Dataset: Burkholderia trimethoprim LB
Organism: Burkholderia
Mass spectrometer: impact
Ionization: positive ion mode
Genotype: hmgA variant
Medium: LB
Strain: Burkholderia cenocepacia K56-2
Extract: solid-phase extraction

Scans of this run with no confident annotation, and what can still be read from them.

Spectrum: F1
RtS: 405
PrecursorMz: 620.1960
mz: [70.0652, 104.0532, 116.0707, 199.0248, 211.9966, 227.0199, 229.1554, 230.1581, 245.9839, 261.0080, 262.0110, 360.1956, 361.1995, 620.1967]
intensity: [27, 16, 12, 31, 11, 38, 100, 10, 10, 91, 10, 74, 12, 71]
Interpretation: By mass alone: 116.0707 C5H10NO2+, 70.0652 C4H8N+. Often a marker: 70.0652 (proline immonium); isomers are possible. No formula scored well. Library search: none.

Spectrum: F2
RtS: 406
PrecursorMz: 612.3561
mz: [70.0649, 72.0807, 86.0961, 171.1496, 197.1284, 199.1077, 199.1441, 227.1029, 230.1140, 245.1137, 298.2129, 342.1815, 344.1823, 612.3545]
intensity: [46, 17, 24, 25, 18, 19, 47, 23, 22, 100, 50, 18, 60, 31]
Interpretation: By mass alone: 171.1496 C9H19N2O+, 86.0961 C5H12N+, 72.0807 C4H10N+, 70.0649 C4H8N+. Often a marker: 86.0961 (leucine or isoleucine immonium), 70.0649 (proline immonium); isomers are possible. No formula scored well. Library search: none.

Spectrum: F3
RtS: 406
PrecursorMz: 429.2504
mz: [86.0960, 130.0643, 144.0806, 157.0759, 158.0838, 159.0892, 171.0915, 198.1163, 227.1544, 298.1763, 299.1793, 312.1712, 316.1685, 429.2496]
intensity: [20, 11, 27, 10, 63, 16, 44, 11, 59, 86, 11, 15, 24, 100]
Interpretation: Ion C23H33N4O4+, likely [M+H]+ of C23H32N4O4; structure open.
Annotated peaks: m/z 429.2496 precursor; m/z 316.1685 C22H22NO+; m/z 312.1712 C18H22N3O2+; m/z 298.1763 C14H24N3O4+; m/z 227.1544 C15H19N2+; m/z 171.0915 C11H11N2+; m/z 158.0838 C10H10N2+•; m/z 157.0759 C10H9N2+; m/z 144.0806 C10H10N+; m/z 130.0643 C9H8N+; m/z 86.0960 C5H12N+

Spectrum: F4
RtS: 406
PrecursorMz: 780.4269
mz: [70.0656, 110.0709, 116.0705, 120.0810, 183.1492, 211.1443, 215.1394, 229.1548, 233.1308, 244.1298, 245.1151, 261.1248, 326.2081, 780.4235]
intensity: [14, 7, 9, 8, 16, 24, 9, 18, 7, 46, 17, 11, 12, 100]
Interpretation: By mass alone: 120.0810 C8H10N+, 116.0705 C5H10NO2+, 110.0709 C5H8N3+, 70.0656 C4H8N+. Often a marker: 120.0810 (phenylalanine immonium), 110.0709 (histidine immonium), 70.0656 (proline immonium); isomers are possible. No formula scored well. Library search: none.

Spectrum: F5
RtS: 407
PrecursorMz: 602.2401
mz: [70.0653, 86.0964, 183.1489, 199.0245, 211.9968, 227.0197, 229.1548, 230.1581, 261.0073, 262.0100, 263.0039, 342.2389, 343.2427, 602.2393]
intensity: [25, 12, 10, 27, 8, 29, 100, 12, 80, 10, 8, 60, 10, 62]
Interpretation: By mass alone: 86.0964 C5H12N+, 70.0653 C4H8N+. Often a marker: 70.0653 (proline immonium); isomers are possible. No formula scored well. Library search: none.

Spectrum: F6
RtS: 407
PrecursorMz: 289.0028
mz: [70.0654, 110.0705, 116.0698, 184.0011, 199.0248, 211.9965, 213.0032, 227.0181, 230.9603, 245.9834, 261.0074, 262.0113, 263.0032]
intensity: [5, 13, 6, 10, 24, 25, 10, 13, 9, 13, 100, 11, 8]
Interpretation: Ion C11H13O3S3+, likely [M+H]+ of C11H12O3S3; structure open.
Candidates for C11H14O4S3 [M+H-H2O]+, with the chance of each: CSc1c(O)c(SC)c(SC)c(O)c1CC(=O)O 0.11; not listed 0.89
Annotated peaks: m/z 261.0074 C10H13O2S3+; m/z 245.9834 C9H10O2S3+•; m/z 230.9603 C8H7O2S3+; m/z 213.0032 C9H9O2S2+; m/z 211.9965 C9H8O2S2+•; m/z 199.0248 C9H11OS2+

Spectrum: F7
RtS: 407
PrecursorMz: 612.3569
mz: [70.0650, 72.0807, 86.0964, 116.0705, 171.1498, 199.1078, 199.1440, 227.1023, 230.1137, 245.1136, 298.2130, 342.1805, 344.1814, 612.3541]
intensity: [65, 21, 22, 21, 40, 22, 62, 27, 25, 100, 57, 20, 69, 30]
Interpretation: By mass alone: 116.0705 C5H10NO2+, 86.0964 C5H12N+, 72.0807 C4H10N+, 70.0650 C4H8N+. Often a marker: 86.0964 (leucine or isoleucine immonium), 70.0650 (proline immonium); isomers are possible. No formula scored well. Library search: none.

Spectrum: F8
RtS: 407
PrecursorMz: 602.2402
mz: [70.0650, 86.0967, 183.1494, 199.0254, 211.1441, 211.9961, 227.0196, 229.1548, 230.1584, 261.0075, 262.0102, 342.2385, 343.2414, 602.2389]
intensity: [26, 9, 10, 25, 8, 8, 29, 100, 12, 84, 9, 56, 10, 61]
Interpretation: By mass alone: 86.0967 C5H12N+, 70.0650 C4H8N+. Often a marker: 70.0650 (proline immonium); isomers are possible. No formula scored well. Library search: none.

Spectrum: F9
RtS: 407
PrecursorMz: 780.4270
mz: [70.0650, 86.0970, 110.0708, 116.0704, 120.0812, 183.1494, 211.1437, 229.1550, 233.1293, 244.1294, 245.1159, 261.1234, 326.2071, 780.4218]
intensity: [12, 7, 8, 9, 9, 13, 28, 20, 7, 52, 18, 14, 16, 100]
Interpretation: By mass alone: 120.0812 C8H10N+, 116.0704 C5H10NO2+, 110.0708 C5H8N3+, 70.0650 C4H8N+. Often a marker: 120.0812 (phenylalanine immonium), 110.0708 (histidine immonium), 70.0650 (proline immonium); isomers are possible. No formula scored well. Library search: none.

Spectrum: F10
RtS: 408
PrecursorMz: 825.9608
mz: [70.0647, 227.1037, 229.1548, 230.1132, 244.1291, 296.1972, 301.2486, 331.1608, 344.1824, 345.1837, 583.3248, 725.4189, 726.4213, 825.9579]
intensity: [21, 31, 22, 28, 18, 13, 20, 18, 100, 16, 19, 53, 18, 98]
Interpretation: By mass alone: 70.0647 C4H8N+. Often a marker: 70.0647 (proline immonium); isomers are possible. No formula scored well. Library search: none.

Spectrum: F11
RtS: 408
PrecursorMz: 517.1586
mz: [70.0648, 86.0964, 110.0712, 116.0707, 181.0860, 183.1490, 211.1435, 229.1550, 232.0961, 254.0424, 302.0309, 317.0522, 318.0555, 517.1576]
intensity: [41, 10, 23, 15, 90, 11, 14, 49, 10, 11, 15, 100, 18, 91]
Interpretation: Tentative composition C24H29N4O5S2+. A better scan would help confirm this.
Annotated peaks: m/z 517.1576 precursor; m/z 317.0522 C14H13N4OS2+; m/z 302.0309 C15H12NO2S2+; m/z 232.0961 C13H14NO3+; m/z 229.1550 C11H21N2O3+; m/z 211.1435 C11H19N2O2+; m/z 181.0860 C10H13O3+; m/z 116.0707 C5H10NO2+; m/z 110.0712 C5H8N3+; m/z 86.0964 C5H12N+; m/z 70.0648 C4H8N+

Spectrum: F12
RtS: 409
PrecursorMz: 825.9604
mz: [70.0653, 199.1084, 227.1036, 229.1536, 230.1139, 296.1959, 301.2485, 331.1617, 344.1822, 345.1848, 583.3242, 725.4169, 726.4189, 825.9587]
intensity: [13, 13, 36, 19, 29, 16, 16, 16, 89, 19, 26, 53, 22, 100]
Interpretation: By mass alone: 70.0653 C4H8N+. No formula scored well. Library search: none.

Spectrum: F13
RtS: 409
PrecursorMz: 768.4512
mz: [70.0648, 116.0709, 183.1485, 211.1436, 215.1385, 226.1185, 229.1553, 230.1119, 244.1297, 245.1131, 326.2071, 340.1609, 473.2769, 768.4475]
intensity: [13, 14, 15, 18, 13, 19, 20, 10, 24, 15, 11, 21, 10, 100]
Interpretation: By mass alone: 116.0709 C5H10NO2+, 70.0648 C4H8N+. Often a marker: 70.0648 (proline immonium); isomers are possible. No formula scored well. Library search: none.

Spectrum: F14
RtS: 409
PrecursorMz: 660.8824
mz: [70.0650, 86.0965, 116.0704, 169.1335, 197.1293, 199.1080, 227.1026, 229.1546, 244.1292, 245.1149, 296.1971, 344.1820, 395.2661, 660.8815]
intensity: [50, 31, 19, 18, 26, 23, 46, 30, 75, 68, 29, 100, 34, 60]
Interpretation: By mass alone: 169.1335 C9H17N2O+, 116.0704 C5H10NO2+, 86.0965 C5H12N+, 70.0650 C4H8N+. Often a marker: 86.0965 (leucine or isoleucine immonium), 70.0650 (proline immonium); isomers are possible. No formula scored well. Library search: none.

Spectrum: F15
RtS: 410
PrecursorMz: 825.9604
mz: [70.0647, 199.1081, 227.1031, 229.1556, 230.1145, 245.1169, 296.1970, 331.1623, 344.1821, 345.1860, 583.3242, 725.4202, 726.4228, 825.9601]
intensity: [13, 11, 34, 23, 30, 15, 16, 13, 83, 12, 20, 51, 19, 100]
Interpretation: By mass alone: 70.0647 C4H8N+. Often a marker: 70.0647 (proline immonium); isomers are possible. No formula scored well. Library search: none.

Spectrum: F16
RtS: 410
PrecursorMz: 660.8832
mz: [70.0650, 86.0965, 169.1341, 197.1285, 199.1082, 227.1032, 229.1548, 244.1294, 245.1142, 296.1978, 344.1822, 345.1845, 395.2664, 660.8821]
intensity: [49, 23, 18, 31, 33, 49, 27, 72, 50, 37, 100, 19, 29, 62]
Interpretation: By mass alone: 86.0965 C5H12N+, 70.0650 C4H8N+. Often a marker: 86.0965 (leucine or isoleucine immonium), 70.0650 (proline immonium); isomers are possible. No formula scored well. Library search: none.

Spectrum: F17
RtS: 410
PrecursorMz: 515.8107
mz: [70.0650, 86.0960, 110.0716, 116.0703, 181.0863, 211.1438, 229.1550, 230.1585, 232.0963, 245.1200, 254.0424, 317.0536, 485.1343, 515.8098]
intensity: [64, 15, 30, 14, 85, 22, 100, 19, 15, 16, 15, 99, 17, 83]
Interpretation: By mass alone: 116.0703 C5H10NO2+, 110.0716 C5H8N3+, 86.0960 C5H12N+, 70.0650 C4H8N+. Often a marker: 110.0716 (histidine immonium), 86.0960 (leucine or isoleucine immonium), 70.0650 (proline immonium); isomers are possible. No formula scored well. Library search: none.

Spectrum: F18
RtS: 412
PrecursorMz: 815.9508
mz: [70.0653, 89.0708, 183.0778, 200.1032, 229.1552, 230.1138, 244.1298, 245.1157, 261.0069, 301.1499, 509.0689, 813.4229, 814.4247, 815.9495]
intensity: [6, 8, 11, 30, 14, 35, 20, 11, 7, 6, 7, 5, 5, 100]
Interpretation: By mass alone: 89.0708 C3H9N2O+, 70.0653 C4H8N+. Often a marker: 70.0653 (proline immonium); isomers are possible. No formula scored well. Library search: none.

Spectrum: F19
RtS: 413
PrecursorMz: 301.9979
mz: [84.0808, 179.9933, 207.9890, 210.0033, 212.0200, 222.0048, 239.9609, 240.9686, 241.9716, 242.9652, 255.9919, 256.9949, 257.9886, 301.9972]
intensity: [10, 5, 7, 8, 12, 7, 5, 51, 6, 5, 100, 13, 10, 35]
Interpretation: Likely metal adduct ion.

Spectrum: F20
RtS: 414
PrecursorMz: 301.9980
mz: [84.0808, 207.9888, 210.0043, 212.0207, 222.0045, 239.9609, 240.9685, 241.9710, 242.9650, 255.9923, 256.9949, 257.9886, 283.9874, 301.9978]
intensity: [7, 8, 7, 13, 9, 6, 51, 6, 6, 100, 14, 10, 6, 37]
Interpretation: Likely metal adduct ion.

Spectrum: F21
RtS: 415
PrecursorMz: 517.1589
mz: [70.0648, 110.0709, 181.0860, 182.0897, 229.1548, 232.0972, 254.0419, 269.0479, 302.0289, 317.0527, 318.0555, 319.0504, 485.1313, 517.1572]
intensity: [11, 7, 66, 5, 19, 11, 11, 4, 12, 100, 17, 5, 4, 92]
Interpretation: Tentative composition C24H29N4O5S2+.
Annotated peaks: m/z 517.1572 precursor; m/z 485.1313 C23H25N4O4S2+; m/z 317.0527 C14H13N4OS2+; m/z 302.0289 C13H10N4OS2+•; m/z 254.0419 C10H12N3OS2+; m/z 232.0972 C13H14NO3+; m/z 229.1548 C11H21N2O3+; m/z 181.0860 C10H13O3+; m/z 110.0709 C5H8N3+; m/z 70.0648 C4H8N+

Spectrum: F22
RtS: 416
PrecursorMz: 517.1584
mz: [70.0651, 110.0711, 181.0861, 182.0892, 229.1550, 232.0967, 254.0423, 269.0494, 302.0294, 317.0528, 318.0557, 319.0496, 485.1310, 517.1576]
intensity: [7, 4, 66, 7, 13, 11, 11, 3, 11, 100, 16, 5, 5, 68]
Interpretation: Tentative composition C24H29N4O5S2+.
Annotated peaks: m/z 517.1576 precursor; m/z 485.1310 C23H25N4O4S2+; m/z 319.0496 C13H11N4O4S+; m/z 317.0528 C14H13N4OS2+; m/z 302.0294 C15H12NO2S2+; m/z 254.0423 C10H12N3OS2+; m/z 232.0967 C13H14NO3+; m/z 229.1550 C11H21N2O3+; m/z 181.0861 C10H13O3+; m/z 70.0651 C4H8N+

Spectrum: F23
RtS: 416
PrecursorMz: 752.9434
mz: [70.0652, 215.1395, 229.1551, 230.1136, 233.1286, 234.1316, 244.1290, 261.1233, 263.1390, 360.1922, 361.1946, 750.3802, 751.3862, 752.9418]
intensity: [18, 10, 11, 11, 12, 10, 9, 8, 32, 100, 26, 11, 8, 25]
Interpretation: By mass alone: 70.0652 C4H8N+. Often a marker: 70.0652 (proline immonium); isomers are possible. No formula scored well. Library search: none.

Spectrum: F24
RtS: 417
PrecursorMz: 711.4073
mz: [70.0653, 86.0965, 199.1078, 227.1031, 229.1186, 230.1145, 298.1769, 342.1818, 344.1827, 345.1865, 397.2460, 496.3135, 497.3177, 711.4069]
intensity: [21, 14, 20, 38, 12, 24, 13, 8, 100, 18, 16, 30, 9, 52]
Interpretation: By mass alone: 86.0965 C5H12N+, 70.0653 C4H8N+. Often a marker: 70.0653 (proline immonium); isomers are possible. Tentative formulas, best first: C36H59N2O12+ (94% of fragment height). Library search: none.

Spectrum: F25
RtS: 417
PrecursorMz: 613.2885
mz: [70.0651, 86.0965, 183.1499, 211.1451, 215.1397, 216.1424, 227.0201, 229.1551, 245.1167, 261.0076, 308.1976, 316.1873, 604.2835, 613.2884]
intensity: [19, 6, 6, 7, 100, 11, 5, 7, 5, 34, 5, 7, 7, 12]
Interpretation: By mass alone: 86.0965 C5H12N+, 70.0651 C4H8N+. Often a marker: 70.0651 (proline immonium); isomers are possible. No formula scored well. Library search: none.

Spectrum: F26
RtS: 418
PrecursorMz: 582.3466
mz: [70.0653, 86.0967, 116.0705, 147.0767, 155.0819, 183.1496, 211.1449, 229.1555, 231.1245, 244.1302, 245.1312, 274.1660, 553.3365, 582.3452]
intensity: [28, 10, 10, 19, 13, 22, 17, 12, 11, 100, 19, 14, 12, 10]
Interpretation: By mass alone: 155.0819 C7H11N2O2+, 147.0767 C5H11N2O3+, 116.0705 C5H10NO2+, 86.0967 C5H12N+, 70.0653 C4H8N+. Often a marker: 70.0653 (proline immonium); isomers are possible. No formula scored well. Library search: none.

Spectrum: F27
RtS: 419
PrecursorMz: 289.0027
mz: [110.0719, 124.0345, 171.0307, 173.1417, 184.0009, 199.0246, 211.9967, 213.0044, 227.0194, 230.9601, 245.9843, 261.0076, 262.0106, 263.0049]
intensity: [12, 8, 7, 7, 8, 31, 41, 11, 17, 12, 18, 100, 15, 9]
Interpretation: Ion C11H13O3S3+, likely [M+H]+ of C11H12O3S3; structure open.
Candidates for C11H14O4S3 [M+H-H2O]+, with the chance of each: CSc1c(O)c(SC)c(SC)c(O)c1CC(=O)O 0.11; not listed 0.89
Annotated peaks: m/z 261.0076 C10H13O2S3+; m/z 245.9843 C9H10O2S3+•; m/z 230.9601 C8H7O2S3+; m/z 227.0194 C10H11O2S2+; m/z 213.0044 C9H9O2S2+; m/z 211.9967 C9H8O2S2+•; m/z 199.0246 C9H11OS2+

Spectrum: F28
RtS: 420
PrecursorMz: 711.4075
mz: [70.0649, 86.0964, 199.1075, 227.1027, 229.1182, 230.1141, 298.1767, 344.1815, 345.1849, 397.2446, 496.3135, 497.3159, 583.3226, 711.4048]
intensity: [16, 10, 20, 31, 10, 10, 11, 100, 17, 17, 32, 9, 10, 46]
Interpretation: By mass alone: 86.0964 C5H12N+, 70.0649 C4H8N+. Often a marker: 70.0649 (proline immonium); isomers are possible. No formula scored well. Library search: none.

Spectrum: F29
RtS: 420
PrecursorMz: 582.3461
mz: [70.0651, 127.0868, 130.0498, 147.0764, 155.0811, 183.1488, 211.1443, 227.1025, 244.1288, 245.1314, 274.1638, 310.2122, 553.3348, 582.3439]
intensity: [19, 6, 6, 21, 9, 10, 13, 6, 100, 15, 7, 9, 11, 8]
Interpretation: By mass alone: 155.0811 C7H11N2O2+, 147.0764 C5H11N2O3+, 130.0498 C5H8NO3+, 127.0868 C6H11N2O+, 70.0651 C4H8N+. Often a marker: 70.0651 (proline immonium); isomers are possible. No formula scored well. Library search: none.
